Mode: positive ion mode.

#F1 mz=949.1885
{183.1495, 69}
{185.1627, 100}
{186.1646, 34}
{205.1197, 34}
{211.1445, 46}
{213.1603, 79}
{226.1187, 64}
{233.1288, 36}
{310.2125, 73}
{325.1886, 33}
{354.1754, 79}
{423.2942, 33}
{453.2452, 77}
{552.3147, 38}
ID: No confident formula. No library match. It comes off at 277 s.

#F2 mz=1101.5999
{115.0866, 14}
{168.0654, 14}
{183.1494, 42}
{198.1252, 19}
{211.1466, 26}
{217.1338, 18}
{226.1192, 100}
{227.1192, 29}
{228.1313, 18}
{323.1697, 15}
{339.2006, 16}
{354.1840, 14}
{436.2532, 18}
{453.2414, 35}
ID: By mass alone: 115.0866 C5H11N2O+. No confident formula. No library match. It comes off at 297 s.

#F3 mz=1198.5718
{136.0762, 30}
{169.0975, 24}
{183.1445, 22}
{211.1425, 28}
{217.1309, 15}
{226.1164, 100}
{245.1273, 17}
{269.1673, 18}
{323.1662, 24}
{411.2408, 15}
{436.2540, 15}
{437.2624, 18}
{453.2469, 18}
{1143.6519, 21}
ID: By mass alone: 136.0762 C8H10NO+. Possible markers: 136.0762 (tyrosine immonium). No confident formula. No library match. It comes off at 297 s.

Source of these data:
Organism: Homo sapiens
Acquired on: maXis
Sample metadata: extract: methanol-water (4:1); material: breast milk; method: positive ESI, C18 RP-UPLC, maXis Impact, 5 uL injection; clinical group: healthy
Keywords: breast milk, GNPS, SEED CMI
MassIVE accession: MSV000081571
